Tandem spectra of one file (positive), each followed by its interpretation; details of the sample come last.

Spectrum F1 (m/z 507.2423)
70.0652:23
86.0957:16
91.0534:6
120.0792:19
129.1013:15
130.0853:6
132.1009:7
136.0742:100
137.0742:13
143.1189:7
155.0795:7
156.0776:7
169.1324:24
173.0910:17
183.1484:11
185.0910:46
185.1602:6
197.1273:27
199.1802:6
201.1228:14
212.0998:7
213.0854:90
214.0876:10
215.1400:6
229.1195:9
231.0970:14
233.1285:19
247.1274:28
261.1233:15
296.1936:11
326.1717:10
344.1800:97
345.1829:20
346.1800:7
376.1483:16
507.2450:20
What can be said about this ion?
Low-mass fragments fit 173.0910 C7H13N2O3+, 91.0534 C7H7+, 86.0957 C5H12N+, 70.0652 C4H8N+. Commonly read as 86.0957 (leucine or isoleucine immonium), 70.0652 (proline immonium), though other structures fit. Eluted at 3.6 min.

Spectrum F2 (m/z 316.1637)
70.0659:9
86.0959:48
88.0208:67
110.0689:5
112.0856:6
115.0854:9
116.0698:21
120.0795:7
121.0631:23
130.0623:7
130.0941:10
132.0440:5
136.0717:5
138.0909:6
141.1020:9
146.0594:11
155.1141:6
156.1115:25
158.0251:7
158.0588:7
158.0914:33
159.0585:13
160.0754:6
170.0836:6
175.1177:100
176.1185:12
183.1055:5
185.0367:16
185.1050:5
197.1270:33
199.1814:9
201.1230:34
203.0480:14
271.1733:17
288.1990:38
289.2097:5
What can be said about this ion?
Low-mass fragments fit 158.0914 C6H12N3O2+, 141.1020 C7H13N2O+, 116.0698 C5H10NO2+, 86.0959 C5H12N+. Commonly read as 86.0959 (leucine or isoleucine immonium), though other structures fit. Eluted at 3.6 min.

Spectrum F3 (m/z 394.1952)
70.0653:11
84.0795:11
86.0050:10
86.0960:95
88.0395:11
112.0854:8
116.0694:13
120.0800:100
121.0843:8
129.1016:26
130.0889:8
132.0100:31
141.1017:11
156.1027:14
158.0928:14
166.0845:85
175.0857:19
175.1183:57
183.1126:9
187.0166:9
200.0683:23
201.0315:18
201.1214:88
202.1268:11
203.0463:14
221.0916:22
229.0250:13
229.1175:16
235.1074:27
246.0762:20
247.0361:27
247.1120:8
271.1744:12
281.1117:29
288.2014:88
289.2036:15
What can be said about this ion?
Best ion formula, uncertain: C19H28N3O6+. A better scan would help confirm this. Eluted at 3.6 min.

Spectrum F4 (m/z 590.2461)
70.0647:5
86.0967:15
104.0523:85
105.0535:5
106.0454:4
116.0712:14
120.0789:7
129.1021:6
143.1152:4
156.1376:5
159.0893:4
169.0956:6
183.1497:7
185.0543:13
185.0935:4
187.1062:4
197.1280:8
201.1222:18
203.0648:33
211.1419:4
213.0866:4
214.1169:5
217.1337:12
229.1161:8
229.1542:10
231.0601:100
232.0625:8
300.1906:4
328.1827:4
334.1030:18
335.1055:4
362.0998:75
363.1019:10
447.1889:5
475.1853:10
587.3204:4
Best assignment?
Low-mass fragments fit 129.1021 C6H13N2O+, 116.0712 C5H10NO2+, 86.0967 C5H12N+, 70.0647 C4H8N+. Commonly read as 86.0967 (leucine or isoleucine immonium), though other structures fit. Eluted at 3.6 min.

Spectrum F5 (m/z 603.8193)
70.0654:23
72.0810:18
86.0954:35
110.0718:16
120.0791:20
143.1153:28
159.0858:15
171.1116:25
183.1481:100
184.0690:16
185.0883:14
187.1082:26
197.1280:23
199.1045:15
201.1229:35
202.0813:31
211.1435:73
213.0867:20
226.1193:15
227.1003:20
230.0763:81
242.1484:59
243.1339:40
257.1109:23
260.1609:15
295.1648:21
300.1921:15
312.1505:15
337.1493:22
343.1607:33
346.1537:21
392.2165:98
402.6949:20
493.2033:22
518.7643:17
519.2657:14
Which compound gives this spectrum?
Low-mass fragments fit 72.0810 C4H10N+, 70.0654 C4H8N+. Commonly read as 70.0654 (proline immonium), though other structures fit. Eluted at 3.7 min.

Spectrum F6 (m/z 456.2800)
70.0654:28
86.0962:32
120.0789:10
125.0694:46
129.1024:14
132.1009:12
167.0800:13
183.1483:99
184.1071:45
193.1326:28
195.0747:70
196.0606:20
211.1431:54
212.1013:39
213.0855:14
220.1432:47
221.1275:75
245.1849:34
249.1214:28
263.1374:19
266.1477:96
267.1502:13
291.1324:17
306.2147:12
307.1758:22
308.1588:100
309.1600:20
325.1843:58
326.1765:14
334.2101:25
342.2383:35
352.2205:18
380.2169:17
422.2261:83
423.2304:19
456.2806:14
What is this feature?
Best ion formula, uncertain: C21H38N5O6+. A better scan would help confirm this. Eluted at 3.7 min.
Annotated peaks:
  456.2806: precursor
  380.2169: C19H30N3O5+ (C2H8N2O lost)
  342.2383: C17H32N3O4+
  334.2101: C18H28N3O3+
  308.1588: C15H22N3O4+
  307.1758: C15H23N4O3+
  245.1849: C12H25N2O3+
  221.1275: C12H17N2O2+
  220.1432: C12H18N3O+
  211.1431: C11H19N2O2+
  195.0747: C7H9N5O2+•
  193.1326: C11H17N2O+
  184.1071: C8H14N3O2+
  183.1483: C10H19N2O+
  167.0800: C6H9N5O+•
  132.1009: C6H14NO2+
  129.1024: C6H13N2O+
  86.0962: C5H12N+
  70.0654: C4H8N+

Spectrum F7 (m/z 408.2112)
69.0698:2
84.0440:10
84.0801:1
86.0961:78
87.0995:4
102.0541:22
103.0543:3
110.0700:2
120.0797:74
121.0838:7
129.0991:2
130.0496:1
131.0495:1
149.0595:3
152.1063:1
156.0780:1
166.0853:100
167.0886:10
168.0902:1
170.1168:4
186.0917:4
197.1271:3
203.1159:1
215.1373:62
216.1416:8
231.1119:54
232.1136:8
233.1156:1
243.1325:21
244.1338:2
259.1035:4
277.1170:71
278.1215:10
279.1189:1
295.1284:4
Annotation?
Ion C20H30N3O6+, likely [M+H]+ of C20H29N3O6; structure open. Eluted at 3.7 min.
Chance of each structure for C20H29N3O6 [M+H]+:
  Ile-Glu-Phe, CCC(C)C(N)C(=O)NC(CCC(=O)O)C(=O)NC(Cc1ccccc1)C(=O)O (17%)
  Leu-Glu-Phe, CC(C)CC(N)C(=O)NC(CCC(=O)O)C(=O)NC(Cc1ccccc1)C(=O)O (13%)
  other (70%)
Annotated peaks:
  277.1170: C14H17N2O4+
  243.1325: C11H19N2O4+
  231.1119: C13H15N2O2+
  166.0853: C9H12NO2+
  120.0797: C8H10N+
  102.0541: C4H8NO2+
  86.0961: C5H12N+
  84.0440: C4H6NO+

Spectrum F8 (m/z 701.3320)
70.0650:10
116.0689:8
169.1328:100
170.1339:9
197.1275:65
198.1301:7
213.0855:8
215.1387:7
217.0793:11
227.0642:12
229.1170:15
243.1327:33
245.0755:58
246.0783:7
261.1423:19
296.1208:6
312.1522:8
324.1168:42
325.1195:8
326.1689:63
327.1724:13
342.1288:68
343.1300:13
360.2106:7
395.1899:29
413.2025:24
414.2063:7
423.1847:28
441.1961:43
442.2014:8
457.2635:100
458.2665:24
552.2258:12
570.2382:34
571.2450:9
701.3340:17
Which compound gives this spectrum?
Tentative formulas, best first: C40H44F3N4O4+ (100% of fragment height). If right, neutral C40H43F3N4O4, [M+H]+. Under C40H44F3N4O4+: fragments: 326.1689 C13H23F3N3O3+, 261.1423 C9H20F3N2O3+, 243.1327 C11H19N2O4+, 229.1170 C10H17N2O4+, 227.0642 C7H10F3N2O3+, 217.0793 C6H12F3N2O3+, 215.1387 C10H19N2O3+, 213.0855 C9H13N2O4+, 197.1275 C10H17N2O2+, 169.1328 C9H17N2O+, 70.0650 C4H8N+. Eluted at 3.7 min.

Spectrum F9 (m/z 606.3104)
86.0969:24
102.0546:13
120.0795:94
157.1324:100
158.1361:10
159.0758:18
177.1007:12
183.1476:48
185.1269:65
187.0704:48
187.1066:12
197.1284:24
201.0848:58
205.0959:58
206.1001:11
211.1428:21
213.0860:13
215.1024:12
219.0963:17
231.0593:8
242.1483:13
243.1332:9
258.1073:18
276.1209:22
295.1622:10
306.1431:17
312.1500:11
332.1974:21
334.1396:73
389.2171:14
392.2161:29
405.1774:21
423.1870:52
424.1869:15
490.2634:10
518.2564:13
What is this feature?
Low-mass fragments fit 159.0758 C6H11N2O3+, 102.0546 C4H8NO2+, 86.0969 C5H12N+. Commonly read as 86.0969 (leucine or isoleucine immonium), though other structures fit. Eluted at 3.7 min.

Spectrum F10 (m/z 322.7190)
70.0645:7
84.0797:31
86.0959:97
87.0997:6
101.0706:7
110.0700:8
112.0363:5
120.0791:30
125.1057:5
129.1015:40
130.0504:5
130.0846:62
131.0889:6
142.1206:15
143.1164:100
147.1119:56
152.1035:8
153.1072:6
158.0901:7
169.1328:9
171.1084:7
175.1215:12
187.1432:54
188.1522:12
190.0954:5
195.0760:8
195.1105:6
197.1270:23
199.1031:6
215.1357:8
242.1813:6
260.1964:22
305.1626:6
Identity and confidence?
Low-mass fragments fit 101.0706 C4H9N2O+, 86.0959 C5H12N+, 70.0645 C4H8N+. Commonly read as 86.0959 (leucine or isoleucine immonium), though other structures fit. Eluted at 3.7 min.

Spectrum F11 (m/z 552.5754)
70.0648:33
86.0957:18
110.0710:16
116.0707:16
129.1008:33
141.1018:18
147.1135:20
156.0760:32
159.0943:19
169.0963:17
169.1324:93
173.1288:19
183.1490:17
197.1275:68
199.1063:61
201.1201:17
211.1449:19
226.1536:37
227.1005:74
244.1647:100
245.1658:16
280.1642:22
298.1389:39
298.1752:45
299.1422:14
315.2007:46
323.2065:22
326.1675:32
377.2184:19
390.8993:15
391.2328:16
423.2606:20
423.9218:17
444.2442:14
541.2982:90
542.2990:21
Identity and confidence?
Low-mass fragments fit 156.0760 C6H10N3O2+, 116.0707 C5H10NO2+, 110.0710 C5H8N3+, 86.0957 C5H12N+, 70.0648 C4H8N+. Commonly read as 110.0710 (histidine immonium), 86.0957 (leucine or isoleucine immonium), 70.0648 (proline immonium), though other structures fit. Eluted at 3.7 min.

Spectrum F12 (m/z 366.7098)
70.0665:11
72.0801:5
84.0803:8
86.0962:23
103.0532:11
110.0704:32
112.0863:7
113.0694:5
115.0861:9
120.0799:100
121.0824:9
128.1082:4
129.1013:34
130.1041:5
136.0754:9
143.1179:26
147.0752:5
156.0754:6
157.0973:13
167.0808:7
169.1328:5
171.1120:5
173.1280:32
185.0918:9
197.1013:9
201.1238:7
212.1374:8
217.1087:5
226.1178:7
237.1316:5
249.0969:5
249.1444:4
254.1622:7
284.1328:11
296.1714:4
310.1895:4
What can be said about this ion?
Low-mass fragments fit 143.1179 C7H15N2O+, 136.0754 C8H10NO+, 120.0799 C8H10N+, 115.0861 C5H11N2O+, 112.0863 C5H10N3+, 110.0704 C5H8N3+, 103.0532 C8H7+, 86.0962 C5H12N+, 84.0803 C5H10N+. Commonly read as 120.0799 (phenylalanine immonium), 110.0704 (histidine immonium), 86.0962 (leucine or isoleucine immonium), though other structures fit. Eluted at 3.7 min.

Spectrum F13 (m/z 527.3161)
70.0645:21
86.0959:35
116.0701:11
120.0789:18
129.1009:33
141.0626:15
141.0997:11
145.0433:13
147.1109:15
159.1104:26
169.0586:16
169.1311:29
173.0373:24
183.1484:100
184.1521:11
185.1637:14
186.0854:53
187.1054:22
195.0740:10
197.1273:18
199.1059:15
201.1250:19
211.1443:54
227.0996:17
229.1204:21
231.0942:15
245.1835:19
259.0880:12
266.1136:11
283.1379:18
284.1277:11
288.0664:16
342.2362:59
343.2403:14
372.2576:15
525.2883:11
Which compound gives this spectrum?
Low-mass fragments fit 116.0701 C5H10NO2+, 86.0959 C5H12N+, 70.0645 C4H8N+. Commonly read as 86.0959 (leucine or isoleucine immonium), 70.0645 (proline immonium), though other structures fit. Eluted at 3.7 min.

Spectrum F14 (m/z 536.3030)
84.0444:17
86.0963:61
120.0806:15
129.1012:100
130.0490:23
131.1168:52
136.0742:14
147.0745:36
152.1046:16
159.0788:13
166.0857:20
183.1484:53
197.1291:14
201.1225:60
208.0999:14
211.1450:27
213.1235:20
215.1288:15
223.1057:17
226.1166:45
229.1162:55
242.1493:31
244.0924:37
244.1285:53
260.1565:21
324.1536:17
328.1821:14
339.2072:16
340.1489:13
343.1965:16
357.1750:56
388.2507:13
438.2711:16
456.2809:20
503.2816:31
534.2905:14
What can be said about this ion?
Low-mass fragments fit 130.0490 C5H8NO3+, 120.0806 C8H10N+, 86.0963 C5H12N+, 84.0444 C4H6NO+. Commonly read as 120.0806 (phenylalanine immonium), 86.0963 (leucine or isoleucine immonium), 84.0444 (glutamate or glutamine fragment), though other structures fit. Eluted at 3.7 min.

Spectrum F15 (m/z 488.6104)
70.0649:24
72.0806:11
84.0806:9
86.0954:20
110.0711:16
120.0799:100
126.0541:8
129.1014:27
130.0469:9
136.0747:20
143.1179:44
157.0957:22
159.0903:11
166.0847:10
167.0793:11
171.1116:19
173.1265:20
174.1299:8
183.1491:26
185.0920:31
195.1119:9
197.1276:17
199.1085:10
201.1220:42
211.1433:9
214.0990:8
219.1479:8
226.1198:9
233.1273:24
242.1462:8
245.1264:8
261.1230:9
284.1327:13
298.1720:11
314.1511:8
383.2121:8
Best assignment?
Low-mass fragments fit 143.1179 C7H15N2O+, 120.0799 C8H10N+, 86.0954 C5H12N+, 84.0806 C5H10N+, 72.0806 C4H10N+, 70.0649 C4H8N+. Commonly read as 120.0799 (phenylalanine immonium), 86.0954 (leucine or isoleucine immonium), 70.0649 (proline immonium), though other structures fit. Eluted at 3.8 min.

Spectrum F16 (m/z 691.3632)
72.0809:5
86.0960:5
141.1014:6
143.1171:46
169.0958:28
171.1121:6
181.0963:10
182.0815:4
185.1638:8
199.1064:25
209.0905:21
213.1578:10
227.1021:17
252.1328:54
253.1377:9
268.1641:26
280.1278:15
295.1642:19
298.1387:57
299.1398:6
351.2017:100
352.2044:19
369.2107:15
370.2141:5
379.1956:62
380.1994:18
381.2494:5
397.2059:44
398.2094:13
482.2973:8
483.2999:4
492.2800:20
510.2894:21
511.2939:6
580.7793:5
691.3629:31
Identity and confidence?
Low-mass fragments fit 86.0960 C5H12N+, 72.0809 C4H10N+. Eluted at 3.8 min.

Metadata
Source given for the study: food metagenome
Acquired on: maXis
Method: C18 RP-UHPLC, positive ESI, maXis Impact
Extract: ethanol-water (19:1)
Strain: conventional ground beef
Material: ground meat
Dataset: Sytem wide MS class 2018 Food group 1 meat
